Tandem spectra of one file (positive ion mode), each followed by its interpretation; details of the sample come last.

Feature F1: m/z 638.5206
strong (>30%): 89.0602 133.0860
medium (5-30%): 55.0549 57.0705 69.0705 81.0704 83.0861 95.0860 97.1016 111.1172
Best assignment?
Tentatively CCCCCCCCC=CCCCCCCCCOCCOCCOCCOCCOCCOCCOCCOCCO or a related isomer (C34H68O9, [M+NH4]+). Class: Organooxygen compounds. Estimated probability 0.53. Retention time: 11.4 min.
Possible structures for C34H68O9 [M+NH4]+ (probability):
CCCCCCCCC=CCCCCCCCCOCCOCCOCCOCCOCCOCCOCCOCCO, p=0.53
CCCCCCCCC=CCCCCCCCCC(O)COCCOCCOCCOCCOCCOCCOCCO, p=0.06
other, p=0.41
Assigned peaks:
55.0549 C4H7+
57.0705 C4H9+
69.0705 C5H9+
81.0704 C6H9+
83.0861 C6H11+
95.0860 C7H11+
97.1016 C7H13+
111.1172 C8H15+

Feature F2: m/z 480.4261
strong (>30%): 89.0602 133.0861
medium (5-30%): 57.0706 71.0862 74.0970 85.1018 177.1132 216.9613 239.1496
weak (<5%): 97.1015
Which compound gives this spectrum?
Tentatively 2-[2-[2-[2-(2-hexadecoxyethoxy)ethoxy]ethoxy]ethoxy]ethanol, CCCCCCCCCCCCCCCCOCCOCCOCCOCCOCCO or a related isomer (C26H54O6, [M+NH4]+). Class: Organooxygen compounds. Estimated probability 0.59. Retention time: 11.4 min.
Possible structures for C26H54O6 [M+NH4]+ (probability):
2-[2-[2-[2-(2-hexadecoxyethoxy)ethoxy]ethoxy]ethoxy]ethanol, CCCCCCCCCCCCCCCCOCCOCCOCCOCCOCCO, p=0.59
other, p=0.41
Assigned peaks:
57.0706 C4H9+
71.0862 C5H11+
85.1018 C6H13+
97.1015 C7H13+
239.1496 C10H23O6+

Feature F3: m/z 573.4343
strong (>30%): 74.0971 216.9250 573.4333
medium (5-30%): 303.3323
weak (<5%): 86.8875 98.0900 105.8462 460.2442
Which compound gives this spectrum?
The ion is C30H62NaO8+. This ion alone may not settle the call. Retention time: 11.4 min.

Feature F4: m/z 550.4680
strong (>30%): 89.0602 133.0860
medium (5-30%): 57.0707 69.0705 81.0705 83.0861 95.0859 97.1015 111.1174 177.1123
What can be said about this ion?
Tentatively CCCCCCCCC=CCCCCCCCCOCCOCCOCCOCCOCCOCCO or a related isomer (C30H60O7, [M+NH4]+). Estimated probability 0.63. Retention time: 11.4 min.
Possible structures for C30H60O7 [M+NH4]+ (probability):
CCCCCCCCC=CCCCCCCCCOCCOCCOCCOCCOCCOCCO, p=0.63
other, p=0.37
Assigned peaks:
57.0707 C4H9+
69.0705 C5H9+
81.0705 C6H9+
83.0861 C6H11+
95.0859 C7H11+
97.1015 C7H13+
111.1174 C8H15+

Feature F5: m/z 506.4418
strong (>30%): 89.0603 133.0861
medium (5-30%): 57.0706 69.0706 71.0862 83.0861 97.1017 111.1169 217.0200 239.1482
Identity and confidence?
Tentatively CCCCCCCCC=CCCCCCCCCOCCOCCOCCOCCOCCO or a related isomer (C28H56O6, [M+NH4]+). Class: Organooxygen compounds. Estimated probability 0.60. Retention time: 11.4 min.
Possible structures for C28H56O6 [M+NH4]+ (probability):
CCCCCCCCC=CCCCCCCCCOCCOCCOCCOCCOCCO, p=0.60
other, p=0.40
Assigned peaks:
57.0706 C4H9+
69.0706 C5H9+
71.0862 C5H11+
83.0861 C6H11+
97.1017 C7H13+
111.1169 C8H15+
239.1482 C10H23O6+

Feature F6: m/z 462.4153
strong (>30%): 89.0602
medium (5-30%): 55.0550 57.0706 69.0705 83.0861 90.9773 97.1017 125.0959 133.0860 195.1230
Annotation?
Tentatively 2-[2-[2-(2-octadec-9-enoxyethoxy)ethoxy]ethoxy]ethanol, CCCCCCCCC=CCCCCCCCCOCCOCCOCCOCCO or a related isomer (C26H52O5, [M+NH4]+). Estimated probability 0.62. Retention time: 11.5 min.
Possible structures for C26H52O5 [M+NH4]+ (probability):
2-[2-[2-(2-octadec-9-enoxyethoxy)ethoxy]ethoxy]ethanol, CCCCCCCCC=CCCCCCCCCOCCOCCOCCOCCO, p=0.62
other, p=0.38
Assigned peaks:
55.0550 C4H7+
57.0706 C4H9+
69.0705 C5H9+
83.0861 C6H11+
97.1017 C7H13+
125.0959 C8H13O+
195.1230 C8H19O5+

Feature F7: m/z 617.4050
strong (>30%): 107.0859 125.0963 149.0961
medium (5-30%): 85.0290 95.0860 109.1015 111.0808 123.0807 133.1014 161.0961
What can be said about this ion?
Tentative composition C36H57O8+. Estimated probability 0.58. Retention time: 11.5 min.
Assigned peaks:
85.0290 C4H5O2+
95.0860 C7H11+
107.0859 C8H11+
109.1015 C8H13+
111.0808 C7H11O+
123.0807 C8H11O+
125.0963 C8H13O+
133.1014 C10H13+
149.0961 C10H13O+
161.0961 C11H13O+

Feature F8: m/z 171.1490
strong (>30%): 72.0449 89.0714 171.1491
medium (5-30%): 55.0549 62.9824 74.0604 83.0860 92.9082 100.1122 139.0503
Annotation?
Ion C9H19N2O+, likely [M+H]+ of C9H18N2O; structure open. Estimated probability 0.89. Retention time: 11.6 min.
Possible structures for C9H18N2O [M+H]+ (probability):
3-Cyclohexyl-1,1-dimethylurea, CN(C)C(=O)NC1CCCCC1, p=0.14
other, p=0.86
Assigned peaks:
55.0549 C4H7+
72.0449 C3H6NO+
74.0604 C3H8NO+
83.0860 C6H11+
89.0714 C3H9N2O+
100.1122 C6H14N+
171.1491 C9H19N2O+ (precursor)

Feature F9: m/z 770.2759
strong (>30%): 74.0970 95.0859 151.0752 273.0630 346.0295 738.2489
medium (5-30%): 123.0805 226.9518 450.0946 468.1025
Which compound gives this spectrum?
Mass differences fit CH4O to 738.2489. Fragments with one fitting formula: 123.0805 C8H11O+, 95.0859 C7H11+. Retention time: 11.6 min.

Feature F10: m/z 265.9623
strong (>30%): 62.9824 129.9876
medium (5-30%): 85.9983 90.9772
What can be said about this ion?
Reads as inorganic or metal-containing ion. Estimated probability 0.80. Retention time: 11.6 min.

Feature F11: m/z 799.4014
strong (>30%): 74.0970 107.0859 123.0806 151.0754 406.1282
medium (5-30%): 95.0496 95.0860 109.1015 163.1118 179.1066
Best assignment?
Tentative composition C42H59N2O13+. Estimated probability 0.61. Retention time: 11.6 min.
Assigned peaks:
74.0970 C4H12N+
95.0496 C6H7O+
95.0860 C7H11+
107.0859 C8H11+
109.1015 C8H13+
123.0806 C8H11O+
151.0754 C9H11O2+
163.1118 C11H15O+
179.1066 C11H15O2+
406.1282 C23H20NO6+

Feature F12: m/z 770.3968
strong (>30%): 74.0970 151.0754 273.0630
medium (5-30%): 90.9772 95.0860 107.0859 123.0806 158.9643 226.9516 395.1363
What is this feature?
Fragments with one fitting formula: 151.0754 C9H11O2+, 123.0806 C8H11O+, 107.0859 C8H11+, 95.0860 C7H11+. Retention time: 11.7 min.

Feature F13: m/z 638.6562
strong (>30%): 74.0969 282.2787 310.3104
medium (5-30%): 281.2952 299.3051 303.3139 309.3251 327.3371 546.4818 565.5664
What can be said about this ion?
Tentative formulas, best first: C40H84N3O2+ (score 0.51, explains 65%). Assuming C40H84N3O2+: main product ions: 565.5664 C36H73N2O2+, 327.3371 C20H43N2O+, 310.3104 C20H40NO+, 299.3051 C18H39N2O+, 282.2787 C18H36NO+, 281.2952 C18H37N2+, 74.0969 C4H12N+. Retention time: 11.7 min.

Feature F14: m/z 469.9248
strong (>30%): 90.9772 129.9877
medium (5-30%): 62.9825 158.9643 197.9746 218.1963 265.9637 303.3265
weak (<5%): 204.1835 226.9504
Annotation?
Reads as inorganic or metal-containing ion. Estimated probability 0.80. Retention time: 11.7 min.

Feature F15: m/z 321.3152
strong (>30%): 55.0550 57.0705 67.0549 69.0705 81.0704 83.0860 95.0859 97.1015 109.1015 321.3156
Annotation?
Ion C22H41O+, likely [M+H-H2O]+ of C22H42O2; structure open. Class: Fatty Acyls. Estimated probability 0.86. Retention time: 11.8 min.
Assigned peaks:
55.0550 C4H7+
57.0705 C4H9+
67.0549 C5H7+
69.0705 C5H9+
81.0704 C6H9+
83.0860 C6H11+
95.0859 C7H11+
97.1015 C7H13+
109.1015 C8H13+
321.3156 C22H41O+ (precursor)

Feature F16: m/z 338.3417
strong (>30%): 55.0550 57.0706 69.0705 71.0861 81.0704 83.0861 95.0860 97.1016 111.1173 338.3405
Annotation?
Ion C22H44NO+, likely [M+H]+ of C22H43NO; structure open. Class: Fatty Acyls. Estimated probability 0.94. Retention time: 11.8 min.
Assigned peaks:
55.0550 C4H7+
57.0706 C4H9+
69.0705 C5H9+
71.0861 C5H11+
81.0704 C6H9+
83.0861 C6H11+
95.0860 C7H11+
97.1016 C7H13+
111.1173 C8H15+
338.3405 C22H44NO+ (precursor)

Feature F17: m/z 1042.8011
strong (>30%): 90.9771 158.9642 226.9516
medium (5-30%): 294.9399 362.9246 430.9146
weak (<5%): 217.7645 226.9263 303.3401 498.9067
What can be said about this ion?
Probably not a sample metabolite as such: salt cluster ion, C15H11O26F6Na14+. Estimated probability 0.90. Retention time: 11.8 min.

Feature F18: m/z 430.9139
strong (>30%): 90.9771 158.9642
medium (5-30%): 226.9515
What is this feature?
Probably not a sample metabolite as such: salt cluster ion, C6H6O12Na7+. Estimated probability 0.84. Retention time: 11.8 min.

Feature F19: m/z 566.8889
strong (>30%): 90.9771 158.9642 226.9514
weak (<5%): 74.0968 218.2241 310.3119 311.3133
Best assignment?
Reads as inorganic or metal-containing ion. Estimated probability 0.80. Retention time: 11.8 min.

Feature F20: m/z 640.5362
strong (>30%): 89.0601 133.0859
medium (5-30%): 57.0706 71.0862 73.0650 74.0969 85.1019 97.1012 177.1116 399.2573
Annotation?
Tentatively CCCCCCCCCCCCCCCCCCOCCOCCOCCOCCOCCOCCOCCOCCO or a related isomer (C34H70O9, [M+NH4]+). Class: Organooxygen compounds. Estimated probability 0.61. Retention time: 11.9 min.
Possible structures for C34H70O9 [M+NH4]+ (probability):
CCCCCCCCCCCCCCCCCCOCCOCCOCCOCCOCCOCCOCCOCCO, p=0.61
other, p=0.39
Assigned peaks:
57.0706 C4H9+
71.0862 C5H11+
73.0650 C4H9O+
85.1019 C6H13+
97.1012 C7H13+

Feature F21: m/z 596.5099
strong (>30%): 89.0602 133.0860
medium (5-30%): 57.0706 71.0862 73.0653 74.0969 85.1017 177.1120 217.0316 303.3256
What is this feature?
Ion C32H70NO8+, likely [M+NH4]+ of C32H66O8; structure open. Class: Organooxygen compounds. Estimated probability 0.84. Retention time: 12.0 min.
Possible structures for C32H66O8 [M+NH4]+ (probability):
CCCCCCCCCCCCCCCCCCOCCOCCOCCOCCOCCOCCOCCO, p=0.49
other, p=0.51
Assigned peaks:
57.0706 C4H9+
71.0862 C5H11+
73.0653 C4H9O+
85.1017 C6H13+

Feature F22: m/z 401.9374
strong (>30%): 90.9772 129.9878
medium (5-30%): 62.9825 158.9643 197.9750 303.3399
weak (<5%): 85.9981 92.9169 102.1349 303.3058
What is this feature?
Reads as inorganic or metal-containing ion. Estimated probability 0.80. Retention time: 12.0 min.

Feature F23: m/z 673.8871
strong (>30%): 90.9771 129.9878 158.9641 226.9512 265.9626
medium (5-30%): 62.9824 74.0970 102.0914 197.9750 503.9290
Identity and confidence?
Reads as inorganic or metal-containing ion. Estimated probability 0.80. Retention time: 12.1 min.

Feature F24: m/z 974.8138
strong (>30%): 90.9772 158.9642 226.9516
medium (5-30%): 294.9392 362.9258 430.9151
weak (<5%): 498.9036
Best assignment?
Probably not a sample metabolite as such: salt cluster ion, C14H10O24F6Na13+. Estimated probability 0.88. Retention time: 12.1 min.

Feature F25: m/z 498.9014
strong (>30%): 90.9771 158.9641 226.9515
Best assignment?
Probably not a sample metabolite as such: salt cluster ion, C7H3O10F6Na6+. Estimated probability 0.96. Retention time: 12.2 min.

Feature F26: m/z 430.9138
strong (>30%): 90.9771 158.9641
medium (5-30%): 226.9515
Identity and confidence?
Probably not a sample metabolite as such: salt cluster ion, C6H6O12Na7+. Estimated probability 0.84. Retention time: 12.3 min.

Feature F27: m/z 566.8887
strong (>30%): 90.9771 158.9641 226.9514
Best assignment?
Reads as inorganic or metal-containing ion. Estimated probability 0.80. Retention time: 12.3 min.

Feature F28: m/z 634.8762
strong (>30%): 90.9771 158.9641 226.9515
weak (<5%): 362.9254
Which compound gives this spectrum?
Reads as inorganic or metal-containing ion. Estimated probability 0.80. Retention time: 12.3 min.

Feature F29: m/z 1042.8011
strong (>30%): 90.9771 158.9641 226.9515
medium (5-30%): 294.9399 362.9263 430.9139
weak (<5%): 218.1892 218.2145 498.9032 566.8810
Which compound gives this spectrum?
Probably not a sample metabolite as such: salt cluster ion, C15H11O26F6Na14+. Estimated probability 0.90. Retention time: 12.3 min.

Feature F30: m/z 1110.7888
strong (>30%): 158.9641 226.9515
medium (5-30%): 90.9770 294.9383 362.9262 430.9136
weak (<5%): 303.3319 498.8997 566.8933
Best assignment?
Probably not a sample metabolite as such: salt cluster ion, C16H12O28F6Na15+. Estimated probability 0.89. Retention time: 12.4 min.

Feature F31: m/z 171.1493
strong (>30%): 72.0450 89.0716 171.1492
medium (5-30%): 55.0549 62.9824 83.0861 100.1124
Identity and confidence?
Ion C9H19N2O+, likely [M+H]+ of C9H18N2O; structure open. Estimated probability 0.89. Retention time: 12.4 min.
Possible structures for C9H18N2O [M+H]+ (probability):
3-Cyclohexyl-1,1-dimethylurea, CN(C)C(=O)NC1CCCCC1, p=0.14
other, p=0.86
Assigned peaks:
55.0549 C4H7+
72.0450 C3H6NO+
83.0861 C6H11+
89.0716 C3H9N2O+
100.1124 C6H14N+
171.1492 C9H19N2O+ (precursor)

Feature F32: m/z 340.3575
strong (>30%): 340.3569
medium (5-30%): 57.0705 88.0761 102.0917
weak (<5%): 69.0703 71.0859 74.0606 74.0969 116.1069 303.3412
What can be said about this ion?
Tentatively Docosanamide, CCCCCCCCCCCCCCCCCCCCCC(N)=O or a related isomer (C22H45NO, [M+H]+). Class: Fatty Acyls. Estimated probability 0.62. Retention time: 12.6 min.
Possible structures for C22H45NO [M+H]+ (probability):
Docosanamide, CCCCCCCCCCCCCCCCCCCCCC(N)=O, p=0.62
other, p=0.38
Assigned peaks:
57.0705 C4H9+
69.0703 C5H9+
71.0859 C5H11+
74.0606 C3H8NO+
74.0969 C4H12N+
88.0761 C4H10NO+
102.0917 C5H12NO+
116.1069 C6H14NO+
340.3569 C22H46NO+ (precursor)

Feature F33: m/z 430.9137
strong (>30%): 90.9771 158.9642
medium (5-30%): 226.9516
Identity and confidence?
Probably not a sample metabolite as such: salt cluster ion, C6H6O12Na7+. Estimated probability 0.84. Retention time: 12.8 min.

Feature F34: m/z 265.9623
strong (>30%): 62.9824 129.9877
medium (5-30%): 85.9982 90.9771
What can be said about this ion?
Reads as inorganic or metal-containing ion. Estimated probability 0.80. Retention time: 12.8 min.

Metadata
Acquired on: Q Exactive HF
Preparation in this study: Natural product standards at 5 ug/mL; DDA LC-MS/MS on Q Exactive HF with stepped normalized collision energy 20-30-40.
Sample metadata: material: natural product standards; dose: 5 ug/mL; run type: standard; method: DDA, stepped NCE 20-30-40, Q Exactive HF
Data set: CMFI Mass Spec Seminar Test Data
Repository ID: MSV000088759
